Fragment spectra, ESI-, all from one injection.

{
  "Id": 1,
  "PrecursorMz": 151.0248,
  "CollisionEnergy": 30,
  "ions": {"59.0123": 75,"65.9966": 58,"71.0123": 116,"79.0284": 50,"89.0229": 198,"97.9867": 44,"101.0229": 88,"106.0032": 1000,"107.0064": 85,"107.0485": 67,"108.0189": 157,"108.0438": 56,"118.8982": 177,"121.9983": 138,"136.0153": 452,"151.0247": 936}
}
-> Mass differences fit CH3NO to 106.0032. Candidate ion formulas, none certain: C5H3N4O2- (score 0.67, explains 71%). If C5H3N4O2-: fragments: 121.9983 C4N3O2-, 108.0189 C4H2N3O-, 106.0032 C4N3O-, 79.0284 C4H3N2-, 65.9966 C3NO-. The spectrum may be mixed. Retention 8.9 min.

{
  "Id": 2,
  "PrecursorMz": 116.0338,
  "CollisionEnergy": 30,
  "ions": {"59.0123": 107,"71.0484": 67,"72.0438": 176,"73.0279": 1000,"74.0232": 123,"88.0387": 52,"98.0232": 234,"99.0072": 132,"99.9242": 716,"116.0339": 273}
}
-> Ion formula C4H6NO3-; adduct and structure open. A better scan would help confirm this. Confidence 0.97. The spectrum may be mixed. Retention 8.9 min.
Assigned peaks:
  m/z 59.0123 C2H3O2- (C2H3NO lost)
  m/z 72.0438 C3H6NO- (CO2 lost)
  m/z 73.0279 C3H5O2- (HNCO lost)
  m/z 74.0232 C2H4NO2- (C2H2O lost)
  m/z 88.0387 C3H6NO2- (CO lost)
  m/z 98.0232 C4H4NO2- (H2O lost)
  m/z 99.0072 C4H3O3- (NH3 lost)
  m/z 116.0339 C4H6NO3- precursor

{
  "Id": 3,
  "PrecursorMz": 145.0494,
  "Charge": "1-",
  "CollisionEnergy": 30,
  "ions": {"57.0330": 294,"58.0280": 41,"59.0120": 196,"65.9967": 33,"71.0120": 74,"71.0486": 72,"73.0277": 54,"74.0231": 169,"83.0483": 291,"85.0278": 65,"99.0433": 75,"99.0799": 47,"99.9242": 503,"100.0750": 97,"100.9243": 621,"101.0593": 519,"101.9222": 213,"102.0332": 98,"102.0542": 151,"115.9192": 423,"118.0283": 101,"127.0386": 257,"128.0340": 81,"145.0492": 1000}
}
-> Ion formula C6H9O4-; adduct and structure open. A better scan would help confirm this. Retention 8.9 min.

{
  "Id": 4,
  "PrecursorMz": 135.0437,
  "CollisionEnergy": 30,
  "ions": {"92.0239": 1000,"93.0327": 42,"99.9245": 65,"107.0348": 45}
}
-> Ion C8H7O2-, likely [M-H]- of C8H8O2; structure open. The spectrum may be mixed. Retention 8.9 min.

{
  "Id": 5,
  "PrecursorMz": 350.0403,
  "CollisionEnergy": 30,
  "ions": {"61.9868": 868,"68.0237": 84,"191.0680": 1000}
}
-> Unknown. Retention 8.9 min.

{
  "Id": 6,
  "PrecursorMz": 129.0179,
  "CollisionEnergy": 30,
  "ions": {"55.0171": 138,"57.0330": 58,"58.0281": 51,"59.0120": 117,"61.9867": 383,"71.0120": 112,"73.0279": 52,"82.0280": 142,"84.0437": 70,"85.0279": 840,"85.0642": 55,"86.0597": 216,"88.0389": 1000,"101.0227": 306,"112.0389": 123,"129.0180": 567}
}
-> Ion formula C5H5O4-; adduct and structure open. A better scan would help confirm this. The spectrum may be mixed. Retention 8.9 min.

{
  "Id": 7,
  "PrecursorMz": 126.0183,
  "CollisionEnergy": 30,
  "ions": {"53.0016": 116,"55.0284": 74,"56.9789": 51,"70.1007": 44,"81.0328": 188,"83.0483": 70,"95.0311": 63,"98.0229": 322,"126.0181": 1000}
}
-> Ion C5H4NO3-, likely [M-H]- of C5H5NO3; structure open. The spectrum may be mixed. Retention 8.9 min.

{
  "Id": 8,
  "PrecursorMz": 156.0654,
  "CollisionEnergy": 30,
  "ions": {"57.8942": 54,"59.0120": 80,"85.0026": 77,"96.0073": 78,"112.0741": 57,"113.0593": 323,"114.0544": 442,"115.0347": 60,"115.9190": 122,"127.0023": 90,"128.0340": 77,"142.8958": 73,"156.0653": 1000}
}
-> Ion formula probably C7H10NO3-. Confidence 0.64. Retention 8.9 min.
Assigned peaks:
  m/z 59.0120 C2H3O2- (C5H7NO lost)
  m/z 96.0073 C4H2NO2- (C3H8O lost)
  m/z 112.0741 C6H10NO- (CO2 lost)
  m/z 113.0593 C6H9O2- (HNCO lost)
  m/z 114.0544 C5H8NO2- (C2H2O lost)
  m/z 128.0340 C5H6NO3- (C2H4 lost)
  m/z 156.0653 C7H10NO3- precursor

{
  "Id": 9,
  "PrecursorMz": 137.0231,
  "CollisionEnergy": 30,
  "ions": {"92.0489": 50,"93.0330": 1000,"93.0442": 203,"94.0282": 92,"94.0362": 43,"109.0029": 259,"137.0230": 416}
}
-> Ion formula probably C7H5O3-. This spectrum alone may not be enough to confirm it. Confidence 0.54. The spectrum may be mixed. Retention 8.9 min.
Candidates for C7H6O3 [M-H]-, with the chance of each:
  Salicylic acid, O=C(O)c1ccccc1O 0.13
  3-hydroxybenzoic acid, O=C(O)c1cccc(O)c1 0.11
  4-Hydroxybenzoic acid, O=C(O)c1ccc(O)cc1 0.09
  something else 0.67
Assigned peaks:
  m/z 93.0330 C6H5O- (CO2 lost)
  m/z 137.0230 C7H5O3- precursor

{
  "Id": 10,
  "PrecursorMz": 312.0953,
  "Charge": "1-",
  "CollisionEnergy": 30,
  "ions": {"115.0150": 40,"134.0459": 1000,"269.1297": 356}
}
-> [M+HCOO]- of C10H13N5O4; best candidate, uncertain: Adenosine, Nc1ncnc2c1ncn2C1OC(CO)C(O)C1O. Confidence 0.53. Retention 8.9 min.
Assigned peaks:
  m/z 115.0150 C3H3N2O3-

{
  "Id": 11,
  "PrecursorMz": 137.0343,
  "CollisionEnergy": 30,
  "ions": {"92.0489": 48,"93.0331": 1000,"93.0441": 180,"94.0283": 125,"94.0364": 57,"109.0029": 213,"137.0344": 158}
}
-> Ion C6H5N2O2-, likely [M-H]- of C6H6N2O2; structure open. The spectrum may be mixed. Retention 8.9 min.

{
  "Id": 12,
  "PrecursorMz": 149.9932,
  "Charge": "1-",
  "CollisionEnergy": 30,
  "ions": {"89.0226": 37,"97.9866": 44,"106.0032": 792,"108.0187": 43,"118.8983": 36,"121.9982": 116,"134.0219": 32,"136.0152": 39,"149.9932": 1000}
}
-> Ion C5N3O3-, likely [M-H]- of C5HN3O3; structure open. Confidence 0.86. Retention 8.9 min.
Candidates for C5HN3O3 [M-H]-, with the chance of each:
  [1,3]oxazolo[5,4-d]pyrimidine-2,5-dione, O=C1N=CC2=NC(=O)OC2=N1 0.06
  [1,2]oxazolo[3,4-d]pyridazine-3,7-dione, O=C1N=NC=C2C(=O)ON=C12 0.05
  something else 0.89
Assigned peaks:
  m/z 106.0032 C4N3O- (CO2 lost)
  m/z 121.9982 C4N3O2- (CO lost)
  m/z 149.9932 C5N3O3- precursor

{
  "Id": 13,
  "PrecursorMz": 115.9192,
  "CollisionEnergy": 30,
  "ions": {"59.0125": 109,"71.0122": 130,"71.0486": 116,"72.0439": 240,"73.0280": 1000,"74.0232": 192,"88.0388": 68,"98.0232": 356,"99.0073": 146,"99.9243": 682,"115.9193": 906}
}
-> Unassigned. The spectrum may be mixed. Retention 8.9 min.

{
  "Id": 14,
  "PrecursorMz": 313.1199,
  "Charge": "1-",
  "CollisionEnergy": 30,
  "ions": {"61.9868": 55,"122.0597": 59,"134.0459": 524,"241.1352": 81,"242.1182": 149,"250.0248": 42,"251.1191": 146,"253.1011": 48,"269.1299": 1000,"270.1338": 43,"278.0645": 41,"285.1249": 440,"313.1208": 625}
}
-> Mass differences fit CO to 285.1249, CO2 to 269.1299. Candidate ion formulas, none certain: C17H17N2O4- (score 0.24, explains 79%). Retention 9.0 min.

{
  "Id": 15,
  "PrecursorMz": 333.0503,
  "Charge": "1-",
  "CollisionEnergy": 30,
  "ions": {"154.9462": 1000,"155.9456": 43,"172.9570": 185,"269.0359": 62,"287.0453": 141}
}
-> Likely inorganic or metal-containing ion. Confidence 0.80. Retention 9.0 min.

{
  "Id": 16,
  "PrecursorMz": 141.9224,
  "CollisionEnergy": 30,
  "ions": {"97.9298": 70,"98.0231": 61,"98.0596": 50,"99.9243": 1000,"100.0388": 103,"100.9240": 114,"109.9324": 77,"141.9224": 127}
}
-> Likely inorganic or metal-containing ion. A better scan would help confirm this. Confidence 0.77. The spectrum may be mixed. Retention 9.0 min.

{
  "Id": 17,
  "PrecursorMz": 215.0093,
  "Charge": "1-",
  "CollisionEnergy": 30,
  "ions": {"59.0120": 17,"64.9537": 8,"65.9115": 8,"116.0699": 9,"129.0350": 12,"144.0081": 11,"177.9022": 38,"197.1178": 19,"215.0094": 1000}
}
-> Likely inorganic or metal-containing ion. A better scan would help confirm this. Confidence 0.78. Retention 9.0 min.

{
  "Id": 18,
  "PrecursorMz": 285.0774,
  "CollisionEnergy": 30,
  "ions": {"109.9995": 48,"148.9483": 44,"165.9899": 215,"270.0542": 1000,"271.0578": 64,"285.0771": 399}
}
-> Reads as iron adduct ion (FeC13H20NONa-). Confidence 0.64. Retention 9.0 min.

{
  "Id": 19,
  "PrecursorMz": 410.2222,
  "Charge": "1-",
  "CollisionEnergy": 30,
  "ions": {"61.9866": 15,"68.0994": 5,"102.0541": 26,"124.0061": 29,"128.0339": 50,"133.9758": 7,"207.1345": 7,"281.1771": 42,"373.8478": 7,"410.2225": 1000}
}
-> Mass differences fit C5H7NO3 to 281.1771. By mass alone: 102.0541 C4H8NO2-. Candidate ion formulas, none certain: C17H37N3O4PS- (score 0.09, explains 87%). Retention 9.0 min.

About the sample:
Species: Mus musculus
Mass spectrometer: Thermo Q Exactive Orbitrap
Method: negative mode
Treatment: unilateral ischemia-reperfusion (UIR)
Strain: C57BL/6
Time: day 21 after surgery
Material: kidney
Sample metadata: surgery: UIR
Project: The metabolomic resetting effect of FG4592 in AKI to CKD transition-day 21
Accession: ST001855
